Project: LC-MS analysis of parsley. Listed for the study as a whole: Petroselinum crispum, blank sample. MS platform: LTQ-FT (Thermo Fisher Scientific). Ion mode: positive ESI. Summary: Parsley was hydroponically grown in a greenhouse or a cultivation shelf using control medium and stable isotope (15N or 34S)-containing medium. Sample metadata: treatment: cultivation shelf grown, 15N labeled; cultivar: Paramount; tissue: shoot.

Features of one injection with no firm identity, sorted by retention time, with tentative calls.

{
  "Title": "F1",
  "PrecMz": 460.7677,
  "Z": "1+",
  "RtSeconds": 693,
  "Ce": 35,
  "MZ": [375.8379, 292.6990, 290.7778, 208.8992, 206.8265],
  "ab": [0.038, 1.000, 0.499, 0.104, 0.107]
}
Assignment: Likely inorganic or metal-containing ion. (p = 0.65)

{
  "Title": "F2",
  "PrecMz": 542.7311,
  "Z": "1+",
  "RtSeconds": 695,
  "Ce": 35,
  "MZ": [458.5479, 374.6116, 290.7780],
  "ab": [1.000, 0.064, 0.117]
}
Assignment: Likely inorganic or metal-containing ion. A better scan would help confirm this. (p = 0.78)

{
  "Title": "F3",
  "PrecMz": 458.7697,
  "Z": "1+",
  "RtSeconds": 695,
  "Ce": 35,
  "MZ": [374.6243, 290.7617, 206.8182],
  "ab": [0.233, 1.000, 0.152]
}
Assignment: Likely inorganic or metal-containing ion. A better scan would help confirm this. (p = 0.78)

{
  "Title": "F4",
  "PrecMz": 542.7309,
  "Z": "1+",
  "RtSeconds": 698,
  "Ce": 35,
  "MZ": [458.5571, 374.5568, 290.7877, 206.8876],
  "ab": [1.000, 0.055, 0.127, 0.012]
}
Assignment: Likely inorganic or metal-containing ion. A better scan would help confirm this. (p = 0.78)

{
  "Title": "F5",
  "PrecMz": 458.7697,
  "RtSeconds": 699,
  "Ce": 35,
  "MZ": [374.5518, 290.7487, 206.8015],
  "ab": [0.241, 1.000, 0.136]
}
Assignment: Likely inorganic or metal-containing ion. A better scan would help confirm this. (p = 0.78)

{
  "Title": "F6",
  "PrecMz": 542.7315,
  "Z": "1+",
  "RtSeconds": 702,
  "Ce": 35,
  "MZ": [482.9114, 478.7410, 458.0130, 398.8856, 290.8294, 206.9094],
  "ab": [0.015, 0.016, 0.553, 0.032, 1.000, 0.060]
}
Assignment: Likely inorganic or metal-containing ion. A better scan would help confirm this. (p = 0.78)

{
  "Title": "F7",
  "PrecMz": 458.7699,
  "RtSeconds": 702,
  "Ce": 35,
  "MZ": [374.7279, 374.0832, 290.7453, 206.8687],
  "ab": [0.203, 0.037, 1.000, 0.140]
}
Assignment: Likely inorganic or metal-containing ion. (p = 0.65)

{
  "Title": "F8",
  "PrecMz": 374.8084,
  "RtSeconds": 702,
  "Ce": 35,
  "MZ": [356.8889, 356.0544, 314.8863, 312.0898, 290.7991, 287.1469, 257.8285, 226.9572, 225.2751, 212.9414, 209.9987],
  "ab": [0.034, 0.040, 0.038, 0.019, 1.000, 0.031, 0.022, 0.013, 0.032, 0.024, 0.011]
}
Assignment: Likely inorganic or metal-containing ion. (p = 0.65)

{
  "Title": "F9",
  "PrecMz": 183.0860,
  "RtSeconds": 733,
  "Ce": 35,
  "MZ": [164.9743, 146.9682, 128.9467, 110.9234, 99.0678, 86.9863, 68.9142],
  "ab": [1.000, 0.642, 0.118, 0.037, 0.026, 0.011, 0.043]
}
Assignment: Tentative composition C6H15O6+. Some main peaks are unassigned, so the spectrum may be mixed.

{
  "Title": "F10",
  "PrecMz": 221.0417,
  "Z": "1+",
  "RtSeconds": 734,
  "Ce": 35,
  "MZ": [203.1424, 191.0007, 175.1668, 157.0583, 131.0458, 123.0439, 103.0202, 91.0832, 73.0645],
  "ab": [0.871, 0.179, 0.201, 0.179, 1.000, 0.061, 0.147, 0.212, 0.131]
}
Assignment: The ion is C6H14KO6+. This ion alone may not settle the call. Some main peaks are unassigned, so the spectrum may be mixed.

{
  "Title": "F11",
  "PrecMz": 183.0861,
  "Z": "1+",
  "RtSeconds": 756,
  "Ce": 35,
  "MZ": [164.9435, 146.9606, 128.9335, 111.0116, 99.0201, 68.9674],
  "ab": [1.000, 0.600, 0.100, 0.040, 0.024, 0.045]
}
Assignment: Tentative composition C6H15O6+. Some main peaks are unassigned, so the spectrum may be mixed.

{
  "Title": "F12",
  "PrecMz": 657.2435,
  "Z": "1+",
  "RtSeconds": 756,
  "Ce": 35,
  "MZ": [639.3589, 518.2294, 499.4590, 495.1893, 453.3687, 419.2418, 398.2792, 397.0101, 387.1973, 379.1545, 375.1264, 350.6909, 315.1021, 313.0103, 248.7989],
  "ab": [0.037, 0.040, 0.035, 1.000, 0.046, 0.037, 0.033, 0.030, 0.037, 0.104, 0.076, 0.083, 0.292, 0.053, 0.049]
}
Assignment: Mass differences fit C6H10O5 to 495.1893. Tentative formulas, best first: C36H37N2O10+ (71% of fragment height). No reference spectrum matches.

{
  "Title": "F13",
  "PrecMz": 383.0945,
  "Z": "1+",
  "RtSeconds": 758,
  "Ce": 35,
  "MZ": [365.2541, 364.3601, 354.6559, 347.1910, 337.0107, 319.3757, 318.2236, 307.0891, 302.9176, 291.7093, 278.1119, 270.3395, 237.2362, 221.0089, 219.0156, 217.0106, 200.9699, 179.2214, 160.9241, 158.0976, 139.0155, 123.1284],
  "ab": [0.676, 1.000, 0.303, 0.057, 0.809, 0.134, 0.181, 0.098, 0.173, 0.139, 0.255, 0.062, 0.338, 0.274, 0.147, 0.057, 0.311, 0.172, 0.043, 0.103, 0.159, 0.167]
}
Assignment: Tentative composition C12H24KO11+. This ion alone may not settle the call. Some main peaks are unassigned, so the spectrum may be mixed.

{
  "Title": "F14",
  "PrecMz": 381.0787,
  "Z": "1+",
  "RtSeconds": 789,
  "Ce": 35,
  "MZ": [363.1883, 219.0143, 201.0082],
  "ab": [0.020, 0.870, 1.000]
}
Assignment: Likely inorganic or metal-containing ion. A better scan would help confirm this. (p = 0.78)

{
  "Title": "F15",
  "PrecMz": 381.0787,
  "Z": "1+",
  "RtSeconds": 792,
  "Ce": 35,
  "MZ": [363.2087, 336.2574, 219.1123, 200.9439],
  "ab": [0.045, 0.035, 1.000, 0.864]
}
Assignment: Likely inorganic or metal-containing ion. A better scan would help confirm this. (p = 0.78)

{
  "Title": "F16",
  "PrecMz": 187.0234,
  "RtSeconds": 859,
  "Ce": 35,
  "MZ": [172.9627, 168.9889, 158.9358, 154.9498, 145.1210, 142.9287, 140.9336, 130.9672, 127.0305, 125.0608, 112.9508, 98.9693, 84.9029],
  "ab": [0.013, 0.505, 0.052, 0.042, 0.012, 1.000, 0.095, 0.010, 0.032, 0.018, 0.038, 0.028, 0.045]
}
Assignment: Likely inorganic or metal-containing ion. (p = 0.65)
